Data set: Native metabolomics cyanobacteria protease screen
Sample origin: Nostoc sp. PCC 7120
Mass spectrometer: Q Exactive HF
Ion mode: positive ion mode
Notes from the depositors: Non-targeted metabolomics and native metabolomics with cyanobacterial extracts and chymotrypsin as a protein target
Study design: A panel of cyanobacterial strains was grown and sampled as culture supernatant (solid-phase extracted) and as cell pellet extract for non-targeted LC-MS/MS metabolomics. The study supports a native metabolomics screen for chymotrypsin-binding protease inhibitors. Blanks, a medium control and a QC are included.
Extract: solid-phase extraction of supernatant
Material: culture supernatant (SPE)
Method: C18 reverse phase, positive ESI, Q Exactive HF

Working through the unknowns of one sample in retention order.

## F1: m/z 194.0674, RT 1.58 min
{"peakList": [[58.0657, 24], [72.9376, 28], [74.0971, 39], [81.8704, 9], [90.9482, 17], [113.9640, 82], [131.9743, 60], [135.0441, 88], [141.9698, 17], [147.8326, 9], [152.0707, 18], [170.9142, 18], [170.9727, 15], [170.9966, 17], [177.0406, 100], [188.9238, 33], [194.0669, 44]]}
Composition C7H8N5O2+; not identified further. This scan alone may not settle the call.

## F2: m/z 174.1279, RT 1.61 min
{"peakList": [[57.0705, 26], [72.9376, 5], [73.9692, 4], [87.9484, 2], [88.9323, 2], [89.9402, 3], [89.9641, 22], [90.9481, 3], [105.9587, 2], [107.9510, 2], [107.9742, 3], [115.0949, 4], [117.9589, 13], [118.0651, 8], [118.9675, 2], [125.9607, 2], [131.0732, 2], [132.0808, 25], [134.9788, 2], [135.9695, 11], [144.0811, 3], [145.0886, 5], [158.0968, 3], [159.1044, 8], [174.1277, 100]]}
Tentatively 2,2,4-Trimethyl-1,2-dihydroquinoline, CC1=CC(C)(C)Nc2ccccc21 (C12H15N, [M+H]+).
Chance of each structure for C12H15N [M+H]+: 64% 2,2,4-Trimethyl-1,2-dihydroquinoline, CC1=CC(C)(C)Nc2ccccc21 | 6% 3-tert-butyl-1H-indole, CC(C)(C)c1c[nH]c2ccccc12 | 4% 2-tert-butyl-3H-indole, CC(C)(C)C1=Nc2ccccc2C1 | 26% other
Annotated peaks: 57.0705 = C4H9+ | 118.0651 = C8H8N+ (C4H8 lost) | 132.0808 = C9H10N+ (C3H6 lost) | 144.0811 = C10H10N+ (C2H6 lost) | 145.0886 = C10H11N+• | 158.0968 = C11H12N+ (CH4 lost) | 159.1044 = C11H13N+• | 174.1277 = C12H16N+ precursor

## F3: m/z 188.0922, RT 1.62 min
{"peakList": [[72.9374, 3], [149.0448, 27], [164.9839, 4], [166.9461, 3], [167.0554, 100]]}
Reads as siloxane background ion.

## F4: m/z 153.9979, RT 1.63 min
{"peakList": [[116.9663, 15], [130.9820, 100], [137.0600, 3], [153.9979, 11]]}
Reads as inorganic or metal-containing ion.

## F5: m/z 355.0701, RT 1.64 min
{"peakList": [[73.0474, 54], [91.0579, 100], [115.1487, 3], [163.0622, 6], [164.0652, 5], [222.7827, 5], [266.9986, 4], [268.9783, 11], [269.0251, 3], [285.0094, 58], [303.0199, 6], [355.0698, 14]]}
Reads as siloxane background ion.

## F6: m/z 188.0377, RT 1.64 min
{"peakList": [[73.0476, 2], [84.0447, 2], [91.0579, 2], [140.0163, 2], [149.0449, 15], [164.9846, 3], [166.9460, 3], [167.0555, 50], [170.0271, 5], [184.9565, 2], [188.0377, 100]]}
Reads as siloxane background ion.

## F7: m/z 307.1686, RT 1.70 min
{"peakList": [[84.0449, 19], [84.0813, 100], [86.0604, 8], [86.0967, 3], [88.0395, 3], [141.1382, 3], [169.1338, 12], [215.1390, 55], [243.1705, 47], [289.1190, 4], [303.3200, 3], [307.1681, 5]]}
Ranked ion formulas (unconfirmed): C13H27N2O4S+, score 0.82. Top candidate: [M+H]+ of C13H26N2O4S. If C13H27N2O4S+: peaks explained: 243.1705 C12H23N2O3+, 215.1390 C10H19N2O3+, 169.1338 C9H17N2O+, 86.0604 C4H8NO+, 84.0813 C5H10N+, 84.0449 C4H6NO+.

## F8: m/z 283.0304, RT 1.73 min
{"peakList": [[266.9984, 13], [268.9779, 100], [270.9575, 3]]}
Reads as inorganic or metal-containing ion.

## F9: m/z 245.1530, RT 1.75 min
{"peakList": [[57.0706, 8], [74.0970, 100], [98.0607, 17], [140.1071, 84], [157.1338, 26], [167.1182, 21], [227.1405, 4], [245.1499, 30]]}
By mass alone: 74.0970 C4H12N+.

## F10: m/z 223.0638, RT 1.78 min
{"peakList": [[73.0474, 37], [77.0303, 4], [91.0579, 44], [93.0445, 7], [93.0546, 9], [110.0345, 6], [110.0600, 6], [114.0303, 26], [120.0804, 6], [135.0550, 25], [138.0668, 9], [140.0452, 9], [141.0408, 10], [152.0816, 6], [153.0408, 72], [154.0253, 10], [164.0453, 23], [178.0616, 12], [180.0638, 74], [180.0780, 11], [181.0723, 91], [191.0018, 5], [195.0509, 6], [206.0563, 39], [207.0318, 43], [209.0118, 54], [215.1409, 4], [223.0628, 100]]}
By mass alone: 138.0668 C6H8N3O+, 110.0600 C6H8NO+, 93.0546 C3H9O3+, 93.0445 C5H5N2+.

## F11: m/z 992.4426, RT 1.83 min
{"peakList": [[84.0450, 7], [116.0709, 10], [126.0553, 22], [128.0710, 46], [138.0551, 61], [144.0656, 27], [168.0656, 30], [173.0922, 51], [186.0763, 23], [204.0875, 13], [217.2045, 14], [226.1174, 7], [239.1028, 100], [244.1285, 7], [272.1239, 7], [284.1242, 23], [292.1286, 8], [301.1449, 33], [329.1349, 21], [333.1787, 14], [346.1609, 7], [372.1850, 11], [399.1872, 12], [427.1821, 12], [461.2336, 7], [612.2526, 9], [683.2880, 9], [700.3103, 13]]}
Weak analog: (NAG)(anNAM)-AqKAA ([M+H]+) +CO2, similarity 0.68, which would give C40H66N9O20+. By mass alone: 173.0922 C7H13N2O3+, 168.0656 C8H10NO3+, 144.0656 C6H10NO3+, 138.0551 C7H8NO2+, 128.0710 C6H10NO2+, 126.0553 C6H8NO2+, 116.0709 C5H10NO2+, 84.0450 C4H6NO+.

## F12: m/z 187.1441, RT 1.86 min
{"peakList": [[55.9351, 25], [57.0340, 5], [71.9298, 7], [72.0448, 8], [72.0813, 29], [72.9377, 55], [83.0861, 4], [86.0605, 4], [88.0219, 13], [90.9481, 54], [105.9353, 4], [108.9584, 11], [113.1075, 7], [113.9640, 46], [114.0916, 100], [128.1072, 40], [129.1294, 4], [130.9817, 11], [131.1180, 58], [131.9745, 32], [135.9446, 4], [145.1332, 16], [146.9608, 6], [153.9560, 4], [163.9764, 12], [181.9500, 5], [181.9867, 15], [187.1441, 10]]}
Likely formula C9H18N2O2 ([M+H]+, ion C9H19N2O2+). Much of the strong signal is not assigned to this ion.

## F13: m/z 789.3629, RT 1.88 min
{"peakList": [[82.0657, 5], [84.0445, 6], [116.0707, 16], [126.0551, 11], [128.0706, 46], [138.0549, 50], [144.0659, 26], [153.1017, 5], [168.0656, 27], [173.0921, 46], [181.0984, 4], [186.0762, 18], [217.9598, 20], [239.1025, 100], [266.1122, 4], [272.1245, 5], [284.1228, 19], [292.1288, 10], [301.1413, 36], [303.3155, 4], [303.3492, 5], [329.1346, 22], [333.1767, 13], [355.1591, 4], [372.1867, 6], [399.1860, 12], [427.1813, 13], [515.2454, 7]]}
By mass alone: 173.0921 C7H13N2O3+, 168.0656 C8H10NO3+, 144.0659 C6H10NO3+, 138.0549 C7H8NO2+, 128.0706 C6H10NO2+, 126.0551 C6H8NO2+, 116.0707 C5H10NO2+, 84.0445 C4H6NO+.

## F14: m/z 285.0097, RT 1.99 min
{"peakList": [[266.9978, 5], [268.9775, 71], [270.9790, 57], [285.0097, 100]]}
Reads as inorganic or metal-containing ion.

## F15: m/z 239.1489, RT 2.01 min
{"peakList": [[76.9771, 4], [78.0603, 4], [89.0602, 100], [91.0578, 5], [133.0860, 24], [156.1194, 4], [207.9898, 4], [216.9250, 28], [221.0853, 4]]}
Tentatively pentaethylene glycol, OCCOCCOCCOCCOCCO (C10H22O6, [M+H]+).
Chance of each structure for C10H22O6 [M+H]+: 51% pentaethylene glycol, OCCOCCOCCOCCOCCO | 49% other
Annotated peaks: 89.0602 = C4H9O2+ | 133.0860 = C6H13O3+

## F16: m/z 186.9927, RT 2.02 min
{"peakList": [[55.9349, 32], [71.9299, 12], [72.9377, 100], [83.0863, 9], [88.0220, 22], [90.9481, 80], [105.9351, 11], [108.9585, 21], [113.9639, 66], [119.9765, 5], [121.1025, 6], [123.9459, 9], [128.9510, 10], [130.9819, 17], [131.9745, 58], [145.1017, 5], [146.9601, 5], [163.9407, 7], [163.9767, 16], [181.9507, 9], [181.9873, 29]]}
Reads as inorganic or metal-containing ion.

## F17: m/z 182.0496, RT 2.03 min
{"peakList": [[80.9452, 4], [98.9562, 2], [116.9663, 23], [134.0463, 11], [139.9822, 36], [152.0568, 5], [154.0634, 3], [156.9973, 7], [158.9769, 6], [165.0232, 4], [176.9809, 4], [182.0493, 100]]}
Composition C6H8N5S+; not identified further.

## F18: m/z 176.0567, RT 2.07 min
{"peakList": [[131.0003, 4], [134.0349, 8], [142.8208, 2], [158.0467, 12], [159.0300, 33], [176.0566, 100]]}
Likely N#Cc1c[nH]c2nc(N)[nH]c(=O)c12 (C7H5N5O, [M+H]+).
Chance of each structure for C7H5N5O [M+H]+: 75% N#Cc1c[nH]c2nc(N)[nH]c(=O)c12 | 6% 2-amino-8-ethynyl-1,7-dihydropurin-6-one, C#Cc1nc2nc(N)[nH]c(=O)c2[nH]1 | 19% other
Annotated peaks: 134.0349 = C6H4N3O+ (CH2N2 lost) | 158.0467 = C7H4N5+ (H2O lost) | 176.0566 = C7H6N5O+ precursor

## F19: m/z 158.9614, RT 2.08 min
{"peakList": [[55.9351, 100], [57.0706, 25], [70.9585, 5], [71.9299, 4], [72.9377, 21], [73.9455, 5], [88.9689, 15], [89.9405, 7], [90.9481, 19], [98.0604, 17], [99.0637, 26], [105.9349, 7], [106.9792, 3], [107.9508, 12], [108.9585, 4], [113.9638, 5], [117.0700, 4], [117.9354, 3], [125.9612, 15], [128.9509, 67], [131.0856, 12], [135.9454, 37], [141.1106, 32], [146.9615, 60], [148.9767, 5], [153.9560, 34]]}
Reads as inorganic or metal-containing ion.
